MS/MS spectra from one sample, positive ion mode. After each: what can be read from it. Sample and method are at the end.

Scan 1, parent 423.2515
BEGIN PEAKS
180.9903  1000 C4H6O6P+
134.9837  300 C3H4O4P+
152.9951  276 C3H6O5P+
237.0527  256 C8H14O6P+
199.0013  209
162.9797  186 C4H4O5P+
311.1264  112 C12H24O7P+
293.1160  78 C12H22O6P+
89.0593  64 C4H9O2+
133.0865  60 C6H13O3+
367.1907  52 C16H32O7P+ (loss of C4H8)
255.0630  47 C8H16O7P+
181.9939  47
239.1509  34
238.0573  23
349.1778  22
106.9888  20
END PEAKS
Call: Likely dibutyl 2-dibutoxyphosphorylbutanedioate, CCCCOC(=O)CC(C(=O)OCCCC)P(=O)(OCCCC)OCCCC (C20H39O7P, [M+H]+). Observed at 6.2 min.
Ranked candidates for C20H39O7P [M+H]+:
  dibutyl 2-dibutoxyphosphorylbutanedioate, CCCCOC(=O)CC(C(=O)OCCCC)P(=O)(OCCCC)OCCCC 76%
  something else 24%

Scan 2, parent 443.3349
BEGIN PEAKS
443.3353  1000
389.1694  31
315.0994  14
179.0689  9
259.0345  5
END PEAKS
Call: Best ion formula, uncertain: C23H48NaO6+. This ion alone may not settle the call. Observed at 6.2 min.

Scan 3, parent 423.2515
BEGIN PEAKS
180.9903  1000 C4H6O6P+
237.0535  288 C8H14O6P+
152.9948  249 C3H6O5P+
134.9840  208 C3H4O4P+
89.0598  199 C4H9O2+
162.9790  176 C4H4O5P+
199.0014  168
133.0856  140 C6H13O3+
311.1261  126 C12H24O7P+
239.1505  107
293.1170  97 C12H22O6P+
255.0642  63 C8H16O7P+
367.1905  58 C16H32O7P+ (loss of C4H8)
181.9931  43
85.1003  41 C6H13+
177.1111  30
113.1320  22
99.1158  21
240.1535  21
END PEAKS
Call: Likely dibutyl 2-dibutoxyphosphorylbutanedioate, CCCCOC(=O)CC(C(=O)OCCCC)P(=O)(OCCCC)OCCCC (C20H39O7P, [M+H]+). Observed at 6.2 min.
Ranked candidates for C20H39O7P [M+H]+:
  dibutyl 2-dibutoxyphosphorylbutanedioate, CCCCOC(=O)CC(C(=O)OCCCC)P(=O)(OCCCC)OCCCC 75%
  something else 25%

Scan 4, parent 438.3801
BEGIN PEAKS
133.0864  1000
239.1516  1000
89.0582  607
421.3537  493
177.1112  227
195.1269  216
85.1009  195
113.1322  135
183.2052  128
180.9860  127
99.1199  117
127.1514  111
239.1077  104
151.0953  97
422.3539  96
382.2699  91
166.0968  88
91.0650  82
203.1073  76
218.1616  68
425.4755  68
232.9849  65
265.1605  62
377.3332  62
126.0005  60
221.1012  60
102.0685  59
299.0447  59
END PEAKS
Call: C23H52NO6+; most likely C23H48O6 as [M+NH4]+. No structure assigned. Observed at 6.2 min.

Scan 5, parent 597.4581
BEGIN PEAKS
89.0590  1000 C4H9O2+
133.0867  741 C6H13O3+
177.1128  288 C8H17O4+
85.0999  251
183.2105  178 C13H27+
415.2578  91
221.1389  86 C10H21O5+
117.0887  85
99.1166  77 C7H15+
90.0623  61
371.2238  57
127.1546  56
134.0854  48
265.1695  48
227.2361  47 C15H31O+
109.1020  44 C8H13+
595.2602  42
87.0441  41 C4H7O2+
131.0736  40
113.1293  39
239.1467  36
261.1141  35
83.0841  34
137.0962  33
135.1032  28
593.9910  28
97.0997  27
327.2075  27
END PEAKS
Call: C31H65O10+; most likely C31H64O10 as [M+H]+. No structure assigned. Class: Organooxygen compounds. Observed at 6.2 min.
Ranked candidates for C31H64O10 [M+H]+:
  CCCCCCCCCCCCCOCCOCCOCCOCCOCCOCCOCCOCCOCCO 35%
  CCCCCCCCCCC(C)COCCOCCOCCOCCOCCOCCOCCOCCOCCO 4%
  CC(C)CCCCCCCCCCOCCOCCOCCOCCOCCOCCOCCOCCOCCO 4%
  CCCCCCCC(CCCCC)OCCOCCOCCOCCOCCOCCOCCOCCOCCO 3%
  something else 54%

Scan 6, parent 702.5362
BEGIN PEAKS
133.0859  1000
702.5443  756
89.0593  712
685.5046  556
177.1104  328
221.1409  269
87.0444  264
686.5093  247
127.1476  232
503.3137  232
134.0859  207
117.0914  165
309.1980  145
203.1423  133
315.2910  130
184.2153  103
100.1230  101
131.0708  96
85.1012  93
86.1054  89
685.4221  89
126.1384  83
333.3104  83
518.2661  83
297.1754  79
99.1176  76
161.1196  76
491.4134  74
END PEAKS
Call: Losses from the precursor: NH3 to 685.5046. Fragments with one fitting formula: 127.1476 C9H19+, 99.1176 C7H15+, 89.0593 C4H9O2+, 87.0444 C4H7O2+, 85.1012 C6H13+. Often a marker: 89.0593 (polyethylene glycol unit); isomers are possible. Observed at 6.2 min.

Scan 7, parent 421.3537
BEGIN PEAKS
89.0592  1000
239.1494  667 C10H23O6+
133.0866  604
177.1133  381
134.9828  241
152.9958  181
180.9893  153
85.1002  145 C6H13+
127.1490  116 C9H19+
162.9787  101
113.1307  84
87.0431  69 C4H7O2+
237.0502  65
240.1543  64
118.0923  54
177.0230  52
227.0874  51
221.1348  50
273.2667  50
195.1266  48
419.2700  47
415.1754  46
419.0880  46
316.9851  45
354.2156  45
88.9809  43
141.1630  43 C10H21+
83.0855  42 C6H11+
END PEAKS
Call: C23H49O6+; most likely C23H48O6 as [M+H]+. No structure assigned. Class: Organooxygen compounds. Observed at 6.2 min.
Ranked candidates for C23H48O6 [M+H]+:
  2-[2-[2-[2-(2-tridecoxyethoxy)ethoxy]ethoxy]ethoxy]ethanol, CCCCCCCCCCCCCOCCOCCOCCOCCOCCO 46%
  CC(C)CC(C)CC(C)CC(C)COCCOCCOCCOCCOCCO 4%
  CC(C)CC(C)CCCC(C)CCOCCOCCOCCOCCOCCO 3%
  something else 47%

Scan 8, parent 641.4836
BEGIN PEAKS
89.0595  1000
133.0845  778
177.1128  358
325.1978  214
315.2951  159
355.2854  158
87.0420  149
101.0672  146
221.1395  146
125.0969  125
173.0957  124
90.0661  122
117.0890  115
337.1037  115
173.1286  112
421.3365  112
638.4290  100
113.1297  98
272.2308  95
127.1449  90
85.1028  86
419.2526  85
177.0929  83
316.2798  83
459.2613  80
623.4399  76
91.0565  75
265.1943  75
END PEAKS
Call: Best ion formula, uncertain: C33H69O11+. Observed at 6.2 min.

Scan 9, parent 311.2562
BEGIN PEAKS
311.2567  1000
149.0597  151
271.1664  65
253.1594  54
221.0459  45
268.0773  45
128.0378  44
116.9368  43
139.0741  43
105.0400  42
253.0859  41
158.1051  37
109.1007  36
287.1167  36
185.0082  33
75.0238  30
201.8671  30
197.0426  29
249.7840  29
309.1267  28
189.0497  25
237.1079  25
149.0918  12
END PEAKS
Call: Composition C17H36NaO3+; not identified further. This ion alone may not settle the call. Observed at 6.2 min.

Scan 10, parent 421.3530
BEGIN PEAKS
239.1496  1000 C10H23O6+
89.0597  755
133.0862  601
85.0997  270
177.1166  170
134.0905  156
152.9924  114
195.1222  105 C8H19O5+
162.9576  103
151.0993  100
221.1457  95
183.2113  83 C13H27+
161.1340  78
123.0860  73
162.9905  70
331.1202  70
369.2342  69
136.0746  66
134.9803  59
297.1490  56
277.0916  53
175.1540  51
229.1526  51
258.1855  51
302.0805  51
400.2821  51
415.1877  51
85.0863  50
END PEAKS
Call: C23H49O6+; most likely C23H48O6 as [M+H]+. No structure assigned. This scan alone may not settle the call. Observed at 6.3 min.
Ranked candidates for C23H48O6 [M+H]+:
  2-[2-[2-[2-(2-tridecoxyethoxy)ethoxy]ethoxy]ethoxy]ethanol, CCCCCCCCCCCCCOCCOCCOCCOCCOCCO 35%
  CCCCCCCC(CCCCC)OCCOCCOCCOCCOCCO 4%
  CCCCCCCCC(CCCC)OCCOCCOCCOCCOCCO 3%
  something else 58%

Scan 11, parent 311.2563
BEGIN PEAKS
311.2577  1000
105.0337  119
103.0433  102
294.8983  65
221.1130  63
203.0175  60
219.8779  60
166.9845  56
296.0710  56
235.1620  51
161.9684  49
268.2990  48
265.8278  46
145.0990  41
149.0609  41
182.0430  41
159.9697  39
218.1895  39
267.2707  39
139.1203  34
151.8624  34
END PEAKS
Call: Composition C17H36NaO3+; not identified further. This ion alone may not settle the call. Observed at 6.3 min.

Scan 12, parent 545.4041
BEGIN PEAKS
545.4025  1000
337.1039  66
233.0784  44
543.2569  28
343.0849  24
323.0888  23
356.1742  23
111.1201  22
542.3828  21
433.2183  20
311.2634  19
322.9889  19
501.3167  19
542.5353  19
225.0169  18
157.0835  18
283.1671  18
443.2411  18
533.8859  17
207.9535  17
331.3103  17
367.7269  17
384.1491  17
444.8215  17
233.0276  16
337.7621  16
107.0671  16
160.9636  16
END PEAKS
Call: Best ion formula, uncertain: C28H58NaO8+. This ion alone may not settle the call. Observed at 6.4 min.

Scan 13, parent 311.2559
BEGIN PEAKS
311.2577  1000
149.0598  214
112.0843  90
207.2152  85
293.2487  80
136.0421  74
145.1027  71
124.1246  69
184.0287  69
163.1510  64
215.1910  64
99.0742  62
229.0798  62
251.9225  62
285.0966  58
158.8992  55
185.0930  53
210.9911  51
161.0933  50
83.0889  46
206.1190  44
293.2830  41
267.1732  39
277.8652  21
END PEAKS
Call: Composition C17H36NaO3+; not identified further. This ion alone may not settle the call. Observed at 6.4 min.

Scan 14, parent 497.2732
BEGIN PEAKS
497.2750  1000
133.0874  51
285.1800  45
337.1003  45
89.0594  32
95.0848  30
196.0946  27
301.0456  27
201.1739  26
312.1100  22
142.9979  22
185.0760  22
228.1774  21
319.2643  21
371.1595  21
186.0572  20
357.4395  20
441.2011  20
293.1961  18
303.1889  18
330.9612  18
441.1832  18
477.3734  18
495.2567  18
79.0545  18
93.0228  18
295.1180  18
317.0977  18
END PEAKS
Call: Best ion formula, uncertain: C24H42NaO9+. This ion alone may not settle the call. Observed at 6.4 min.

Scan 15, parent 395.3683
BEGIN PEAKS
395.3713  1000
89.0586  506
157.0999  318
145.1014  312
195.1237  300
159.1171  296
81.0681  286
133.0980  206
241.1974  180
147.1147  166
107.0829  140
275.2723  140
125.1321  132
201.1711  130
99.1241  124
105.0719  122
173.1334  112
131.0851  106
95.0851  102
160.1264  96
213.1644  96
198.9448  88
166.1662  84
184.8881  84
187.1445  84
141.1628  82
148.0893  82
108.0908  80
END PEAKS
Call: Fragments with one fitting formula: 173.1334 C13H17+, 159.1171 C12H15+, 145.1014 C11H13+, 141.1628 C10H21+, 131.0851 C10H11+, 125.1321 C9H17+, 95.0851 C7H11+, 89.0586 C4H9O2+. Often a marker: 89.0586 (polyethylene glycol unit); isomers are possible. Observed at 6.4 min.

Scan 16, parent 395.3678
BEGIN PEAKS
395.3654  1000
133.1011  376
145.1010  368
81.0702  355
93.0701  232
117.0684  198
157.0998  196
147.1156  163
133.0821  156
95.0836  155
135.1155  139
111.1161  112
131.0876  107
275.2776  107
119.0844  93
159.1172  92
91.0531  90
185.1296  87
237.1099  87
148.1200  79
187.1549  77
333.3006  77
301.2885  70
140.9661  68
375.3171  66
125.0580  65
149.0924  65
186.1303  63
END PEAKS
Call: Best ion formula, uncertain: C29H47+. This scan alone may not settle the call. Observed at 6.4 min.

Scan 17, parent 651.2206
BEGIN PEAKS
337.1055  1000
338.1082  223
648.4717  188
267.1077  102 C10H19O8+
647.4858  87
579.7646  86
649.4744  81
229.0756  68
296.8606  55
355.2761  55
147.1198  54
363.1465  52 C19H23O7+
635.3804  52
140.0675  51
157.0075  51
157.1022  51 C12H13+
367.1399  51 C18H23O8+
649.4295  51
159.1130  50
178.9978  50
255.2072  50
311.8849  50
264.8728  48
387.2145  47
95.0513  46
117.0903  46 C6H13O2+
175.0949  46
195.0669  46
END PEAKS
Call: Best ion formula, uncertain: C36H36NaO10+. This scan alone may not settle the call. Observed at 6.4 min.

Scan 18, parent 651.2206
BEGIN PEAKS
337.1070  1000
648.4740  226
338.1094  219
647.4615  125
183.0635  56 C7H12NaO4+
339.1066  50
89.0554  47
309.1964  43
339.2149  43
613.4116  43
157.1048  42
649.4576  42
134.0893  41
185.1329  41 C14H17+
133.0886  39
383.2461  39
121.0655  37
142.0792  37
277.2049  37
161.0135  36
227.1281  36
387.2321  36
590.4213  36
647.3708  36
337.0385  35
196.0594  34
217.9057  34
617.2952  34
END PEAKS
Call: Best ion formula, uncertain: C36H36NaO10+. Observed at 6.5 min.

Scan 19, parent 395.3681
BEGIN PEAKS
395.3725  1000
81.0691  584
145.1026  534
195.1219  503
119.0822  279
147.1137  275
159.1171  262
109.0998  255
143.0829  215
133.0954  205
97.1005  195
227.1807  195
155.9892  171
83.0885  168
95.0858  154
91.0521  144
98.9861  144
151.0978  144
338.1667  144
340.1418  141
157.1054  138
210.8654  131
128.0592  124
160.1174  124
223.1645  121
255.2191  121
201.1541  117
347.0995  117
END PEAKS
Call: Fragments with one fitting formula: 159.1171 C12H15+, 97.1005 C7H13+, 95.0858 C7H11+. Observed at 6.5 min.

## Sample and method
Species: Homo sapiens
Mass spectrometer: maXis
Material: stool
Extract: ethanol extraction
Recent antibiotic use: <1 week
Title: CMI - UVA Fecal Metabolomics 10.11.2018
